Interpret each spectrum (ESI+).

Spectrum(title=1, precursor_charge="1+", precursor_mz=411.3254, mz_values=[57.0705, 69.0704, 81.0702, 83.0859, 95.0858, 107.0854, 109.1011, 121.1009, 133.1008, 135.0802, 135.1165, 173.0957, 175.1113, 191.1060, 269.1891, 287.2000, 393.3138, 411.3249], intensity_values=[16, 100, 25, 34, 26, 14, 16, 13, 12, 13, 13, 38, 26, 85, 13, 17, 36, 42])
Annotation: Fragments with one fitting formula: 135.1165 C10H15+, 135.0802 C9H11O+, 133.1008 C10H13+, 109.1011 C8H13+, 107.0854 C8H11+, 95.0858 C7H11+, 83.0859 C6H11+, 81.0702 C6H9+. RT 65.6 min.

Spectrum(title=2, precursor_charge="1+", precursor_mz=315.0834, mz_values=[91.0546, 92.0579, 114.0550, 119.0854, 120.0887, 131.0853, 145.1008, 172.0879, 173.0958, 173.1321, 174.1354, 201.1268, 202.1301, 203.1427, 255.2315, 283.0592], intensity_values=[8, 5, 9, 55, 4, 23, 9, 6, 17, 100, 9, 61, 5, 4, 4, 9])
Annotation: Fragments with one fitting formula: 145.1008 C11H13+, 131.0853 C10H11+, 119.0854 C9H11+, 114.0550 C5H8NO2+, 91.0546 C7H7+. RT 65.7 min.

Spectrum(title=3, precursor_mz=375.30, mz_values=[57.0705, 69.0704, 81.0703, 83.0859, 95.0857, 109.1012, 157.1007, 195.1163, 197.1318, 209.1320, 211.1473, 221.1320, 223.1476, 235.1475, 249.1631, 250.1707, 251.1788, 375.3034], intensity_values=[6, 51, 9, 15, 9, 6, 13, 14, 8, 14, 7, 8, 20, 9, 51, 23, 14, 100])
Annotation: Fragments with one fitting formula: 157.1007 C12H13+, 109.1012 C8H13+, 95.0857 C7H11+. RT 65.7 min.

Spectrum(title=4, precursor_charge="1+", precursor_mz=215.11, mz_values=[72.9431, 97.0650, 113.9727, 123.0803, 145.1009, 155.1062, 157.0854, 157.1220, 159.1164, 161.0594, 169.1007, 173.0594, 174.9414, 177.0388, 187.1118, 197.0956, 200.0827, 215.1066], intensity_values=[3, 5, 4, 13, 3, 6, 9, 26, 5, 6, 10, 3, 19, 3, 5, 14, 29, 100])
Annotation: Fragments with one fitting formula: 157.1220 C9H17O2+, 155.1062 C9H15O2+, 123.0803 C8H11O+, 97.0650 C6H9O+. RT 65.8 min.

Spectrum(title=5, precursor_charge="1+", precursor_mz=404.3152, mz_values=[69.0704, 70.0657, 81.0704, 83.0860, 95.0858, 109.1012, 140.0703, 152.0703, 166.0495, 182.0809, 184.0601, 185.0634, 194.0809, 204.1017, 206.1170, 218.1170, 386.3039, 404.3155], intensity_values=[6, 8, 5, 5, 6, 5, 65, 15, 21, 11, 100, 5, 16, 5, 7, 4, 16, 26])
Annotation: Fragments with one fitting formula: 152.0703 C8H10NO2+, 140.0703 C7H10NO2+, 109.1012 C8H13+, 95.0858 C7H11+. RT 65.8 min.

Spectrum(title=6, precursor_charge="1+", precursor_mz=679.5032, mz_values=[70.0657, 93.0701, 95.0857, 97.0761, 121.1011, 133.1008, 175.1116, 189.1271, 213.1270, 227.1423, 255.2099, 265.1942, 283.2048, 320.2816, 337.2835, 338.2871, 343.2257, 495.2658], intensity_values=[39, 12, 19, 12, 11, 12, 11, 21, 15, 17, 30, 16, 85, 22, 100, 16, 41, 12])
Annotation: Fragments with one fitting formula: 133.1008 C10H13+, 97.0761 C5H9N2+, 95.0857 C7H11+, 93.0701 C7H9+. RT 65.9 min.

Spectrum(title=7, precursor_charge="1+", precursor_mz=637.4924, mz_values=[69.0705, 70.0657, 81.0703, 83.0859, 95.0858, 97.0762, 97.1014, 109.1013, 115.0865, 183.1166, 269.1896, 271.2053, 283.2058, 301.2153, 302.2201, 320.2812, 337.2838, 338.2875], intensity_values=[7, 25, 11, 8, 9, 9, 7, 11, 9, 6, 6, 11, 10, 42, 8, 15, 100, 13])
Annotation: Fragments with one fitting formula: 115.0865 C5H11N2O+, 109.1013 C8H13+, 97.1014 C7H13+, 97.0762 C5H9N2+, 95.0858 C7H11+. RT 65.9 min.

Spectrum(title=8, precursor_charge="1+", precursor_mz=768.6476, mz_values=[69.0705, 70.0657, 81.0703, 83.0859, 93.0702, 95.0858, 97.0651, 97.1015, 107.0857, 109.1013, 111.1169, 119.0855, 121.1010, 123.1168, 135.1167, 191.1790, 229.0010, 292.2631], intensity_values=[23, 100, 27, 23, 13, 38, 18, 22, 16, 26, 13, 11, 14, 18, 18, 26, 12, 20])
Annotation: Fragments with one fitting formula: 135.1167 C10H15+, 123.1168 C9H15+, 109.1013 C8H13+, 107.0857 C8H11+, 97.1015 C7H13+, 97.0651 C6H9O+, 95.0858 C7H11+, 93.0702 C7H9+. RT 65.9 min.

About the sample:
Sample origin: Aspergillus wentii
Acquired on: Q Exactive
Study: FAC-MS A terreus
Tags: FAC-MS
